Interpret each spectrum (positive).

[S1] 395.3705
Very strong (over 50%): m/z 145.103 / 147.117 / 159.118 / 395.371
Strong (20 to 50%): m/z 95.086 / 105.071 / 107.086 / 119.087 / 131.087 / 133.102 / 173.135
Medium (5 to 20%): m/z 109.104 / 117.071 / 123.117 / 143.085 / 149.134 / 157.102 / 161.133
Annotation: Ion formula probably C29H47+. Retention 472 s.
Possible structures (probability): Ikshusterol, CCC(CCC(C)C1CCC2C3C(O)C=C4CC(O)CCC4(C)C3CCC12C)C(C)C as [M+H-2H2O]+: 19% | Stigmast-4-ene-3,6-diol, CCC(CCC(C)C1CCC2C3CC(O)C4=CC(O)CCC4(C)C3CCC12C)C(C)C as [M+H-2H2O]+: 4% | CCC(CCC(C)C1CCC2C3C=CC4=CC=CCC4(C)C3CCC12C)C(C)C as [M+H]+: 4% | something else: 73%
Fragment ions: 395.371: C29H47+ precursor | 161.133: C12H17+ | 159.118: C12H15+ | 157.102: C12H13+ | 149.134: C11H17+ | 147.117: C11H15+ | 145.103: C11H13+ | 143.085: C11H11+ | 133.102: C10H13+ | 131.087: C10H11+ | 123.117: C9H15+ | 119.087: C9H11+ | 117.071: C9H9+ | 107.086: C8H11+ | 105.071: C8H9+ | 95.086: C7H11+

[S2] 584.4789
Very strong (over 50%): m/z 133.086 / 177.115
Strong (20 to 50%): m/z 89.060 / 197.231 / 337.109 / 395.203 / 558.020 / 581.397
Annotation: Ion formula probably C30H66NO9+. This scan alone may not settle the call. Retention 483 s.
Fragment ions: 133.086: C6H13O3+ | 89.060: C4H9O2+

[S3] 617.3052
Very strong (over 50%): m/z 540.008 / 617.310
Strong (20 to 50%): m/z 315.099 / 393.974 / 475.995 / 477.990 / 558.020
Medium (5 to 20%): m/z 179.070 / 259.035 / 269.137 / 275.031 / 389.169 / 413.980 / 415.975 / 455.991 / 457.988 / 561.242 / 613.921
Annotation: Ion formula probably C28H51NaO11P+. Some main peaks are unassigned, so the spectrum may be mixed. Retention 499 s.

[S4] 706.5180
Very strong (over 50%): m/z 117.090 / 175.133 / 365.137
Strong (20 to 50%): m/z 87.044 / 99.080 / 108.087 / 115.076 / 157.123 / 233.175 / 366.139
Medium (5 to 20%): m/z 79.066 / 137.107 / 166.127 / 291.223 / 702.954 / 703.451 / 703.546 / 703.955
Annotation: Ion formula probably C41H73NO6P+. Another ion of the same compound would help confirm this. Retention 551 s.

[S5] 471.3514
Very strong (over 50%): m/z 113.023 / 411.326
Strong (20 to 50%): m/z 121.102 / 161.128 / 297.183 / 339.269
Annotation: Ion formula probably C30H47O4+. This scan alone may not settle the call. Retention 480 s.
Fragment ions: 411.326: C28H43O2+ loss of C2H4O2 | 339.269: C24H35O+ | 297.183: C20H25O2+ | 121.102: C9H13+ | 113.023: C5H5O3+

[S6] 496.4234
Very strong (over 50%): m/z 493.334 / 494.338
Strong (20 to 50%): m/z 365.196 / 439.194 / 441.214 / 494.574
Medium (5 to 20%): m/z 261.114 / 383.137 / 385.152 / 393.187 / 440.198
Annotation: Ion formula probably C26H58NO7+. This scan alone may not settle the call. Some main peaks are unassigned, so the spectrum may be mixed. Retention 486 s.

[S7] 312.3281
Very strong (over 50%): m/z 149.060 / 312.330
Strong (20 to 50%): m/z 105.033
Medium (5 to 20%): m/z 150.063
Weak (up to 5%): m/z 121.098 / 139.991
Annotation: The ion is C20H42NO+. This scan alone may not settle the call. Retention 535 s.

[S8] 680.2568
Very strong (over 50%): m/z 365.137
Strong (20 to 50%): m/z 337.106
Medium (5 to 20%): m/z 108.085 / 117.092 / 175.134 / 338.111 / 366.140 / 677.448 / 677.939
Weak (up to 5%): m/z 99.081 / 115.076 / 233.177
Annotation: Formula candidates: C32H42NO15+ 0.19. Retention 543 s.

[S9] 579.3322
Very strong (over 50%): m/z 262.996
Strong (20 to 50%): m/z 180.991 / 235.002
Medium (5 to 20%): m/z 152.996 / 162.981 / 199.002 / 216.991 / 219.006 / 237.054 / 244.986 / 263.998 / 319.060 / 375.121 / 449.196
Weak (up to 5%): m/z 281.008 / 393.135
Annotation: C28H52O10P+; most likely C28H51O10P as [M+H]+. No structure assigned. This scan alone may not settle the call. Retention 492 s.
Possible structures for C28H51O10P [M+H]+ (probability): CCCCOC(=O)CC(C(=O)OCCCC)P(=O)(OCCCC)C(CC(=O)OCCCC)C(=O)OCCCC (in silico): 13% | something else: 87%
Fragment ions: 449.196: C20H34O9P+ | 393.135: C16H26O9P+ | 244.986: C8H6O7P+ | 216.991: C7H6O6P+ | 180.991: C4H6O6P+ | 152.996: C3H6O5P+

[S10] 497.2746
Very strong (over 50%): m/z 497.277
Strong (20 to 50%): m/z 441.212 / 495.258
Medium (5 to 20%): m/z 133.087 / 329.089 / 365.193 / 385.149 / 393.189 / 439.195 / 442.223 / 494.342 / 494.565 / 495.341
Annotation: Ion formula probably C24H41N4O5S+. This scan alone may not settle the call. Retention 488 s.

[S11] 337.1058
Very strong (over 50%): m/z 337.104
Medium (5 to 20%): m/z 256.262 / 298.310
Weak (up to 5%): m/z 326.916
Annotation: Ion formula probably C18H18NaO5+. This scan alone may not settle the call. Retention 545 s.

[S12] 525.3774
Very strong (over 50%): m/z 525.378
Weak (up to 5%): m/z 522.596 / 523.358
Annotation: Ion formula probably C28H54NaO7+. This scan alone may not settle the call. Retention 512 s.

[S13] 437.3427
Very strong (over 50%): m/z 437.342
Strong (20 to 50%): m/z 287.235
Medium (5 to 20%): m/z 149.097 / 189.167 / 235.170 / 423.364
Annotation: The ion is C30H45O2+. This scan alone may not settle the call. Retention 535 s.
Possible structures for C30H44O2 [M+H]+ (probability): CC1CCC2(C)CCC3(C)C(=CC(=O)C4C5(C)C=CC(=O)C(C)(C)C5CCC43C)C2C1C (in silico): 5% | CC1(C)CCC2(C)CCC3(C)C(C(=O)C=C4C5(C)C=CC(=O)C(C)(C)C5CCC43C)C2C1: 5% | CC1(C)CCC2(C)CCC3(C)C(=CC(=O)C4C5(C)C=CC(=O)C(C)(C)C5CCC43C)C2C1 (in silico): 3% | something else: 87%
Fragment ions: 437.342: C30H45O2+ precursor | 287.235: C20H31O+ | 235.170: C15H23O2+ | 149.097: C10H13O+

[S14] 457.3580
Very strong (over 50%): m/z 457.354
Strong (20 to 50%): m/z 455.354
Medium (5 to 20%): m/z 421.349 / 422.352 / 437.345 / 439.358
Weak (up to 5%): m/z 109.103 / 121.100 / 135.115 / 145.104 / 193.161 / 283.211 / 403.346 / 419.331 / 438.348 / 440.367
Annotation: Ion formula probably C30H47O3+. What was isolated is the M+2 isotope of that ion. Retention 482 s.

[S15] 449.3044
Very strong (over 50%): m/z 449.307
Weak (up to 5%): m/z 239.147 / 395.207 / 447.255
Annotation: Ion formula probably C28H42NaO3+. Another ion of the same compound would help confirm this. Retention 477 s.

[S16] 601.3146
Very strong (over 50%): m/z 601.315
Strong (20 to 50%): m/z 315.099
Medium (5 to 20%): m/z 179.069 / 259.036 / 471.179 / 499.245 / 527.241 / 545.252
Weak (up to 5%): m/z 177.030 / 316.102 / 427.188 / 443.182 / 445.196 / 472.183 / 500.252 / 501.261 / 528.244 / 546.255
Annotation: C28H51NaO10P+; most likely C28H51O10P as [M+Na]+. No structure assigned. This scan alone may not settle the call. Retention 493 s.
Fragment ions: 601.315: C28H51NaO10P+ precursor | 545.252: C24H43NaO10P+ loss of C4H8 | 527.241: C24H41NaO9P+ loss of C4H10O | 471.179: C20H33NaO9P+ | 443.182: C19H33NaO8P+ | 427.188: C19H33NaO7P+

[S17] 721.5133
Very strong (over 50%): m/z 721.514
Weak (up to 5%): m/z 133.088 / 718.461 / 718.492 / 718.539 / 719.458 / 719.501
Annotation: Ion formula probably C36H74NaO12+. Another ion of the same compound would help confirm this. Retention 473 s.

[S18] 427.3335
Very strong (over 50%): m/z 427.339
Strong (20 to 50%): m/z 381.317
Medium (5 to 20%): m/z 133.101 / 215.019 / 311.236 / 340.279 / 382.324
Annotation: Formula candidates: C27H43N2O2+ 0.39. Retention 479 s.

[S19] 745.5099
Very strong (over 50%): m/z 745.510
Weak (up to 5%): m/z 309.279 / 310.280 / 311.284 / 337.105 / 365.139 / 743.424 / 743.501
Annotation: Ion formula probably C38H74NaO12+. Another ion of the same compound would help confirm this. Retention 504 s.

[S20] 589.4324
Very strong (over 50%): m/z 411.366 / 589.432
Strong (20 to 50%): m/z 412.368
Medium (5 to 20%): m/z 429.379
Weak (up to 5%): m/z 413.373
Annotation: Ion formula probably C30H62NaO9+. Another ion of the same compound would help confirm this. Retention 477 s.

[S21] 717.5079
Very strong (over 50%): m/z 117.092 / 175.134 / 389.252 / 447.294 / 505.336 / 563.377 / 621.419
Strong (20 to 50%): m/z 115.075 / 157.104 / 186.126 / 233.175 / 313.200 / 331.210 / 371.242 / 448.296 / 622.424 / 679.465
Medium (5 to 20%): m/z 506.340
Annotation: Formula candidates: C39H74O9P+ 0.38. Retention 552 s.

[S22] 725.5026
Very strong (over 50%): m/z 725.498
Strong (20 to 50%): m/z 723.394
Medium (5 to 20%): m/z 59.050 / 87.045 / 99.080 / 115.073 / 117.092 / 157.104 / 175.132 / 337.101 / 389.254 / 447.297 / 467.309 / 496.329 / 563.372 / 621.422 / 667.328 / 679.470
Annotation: Fragments with one fitting formula: 87.045 C4H7O2+, 59.050 C3H7O+. Retention 558 s.

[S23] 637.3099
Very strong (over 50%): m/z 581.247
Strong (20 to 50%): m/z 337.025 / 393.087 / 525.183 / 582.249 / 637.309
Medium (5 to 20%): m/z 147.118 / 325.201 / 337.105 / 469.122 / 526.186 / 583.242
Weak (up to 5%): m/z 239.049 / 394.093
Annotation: Formula candidates: C29H49O15+ 0.26. Losses from the precursor: C4H8 to 581.247. Retention 496 s.

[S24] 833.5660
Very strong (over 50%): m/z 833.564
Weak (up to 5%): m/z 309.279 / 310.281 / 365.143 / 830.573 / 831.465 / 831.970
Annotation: Ion formula probably C42H82NaO14+. Another ion of the same compound would help confirm this. Retention 502 s.

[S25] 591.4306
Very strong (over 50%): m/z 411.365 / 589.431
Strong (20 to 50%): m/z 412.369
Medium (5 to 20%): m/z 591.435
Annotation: Ion formula probably C35H59O7+. This scan alone may not settle the call. Retention 479 s.

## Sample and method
Source: Homo sapiens
MS platform: maXis
Preparation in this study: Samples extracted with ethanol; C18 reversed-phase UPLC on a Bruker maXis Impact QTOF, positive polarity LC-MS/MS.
Clinical group: healthy late preterm infant
Material: skin swab
Method: C18 RP-UPLC maXis Impact positive mode
Tags: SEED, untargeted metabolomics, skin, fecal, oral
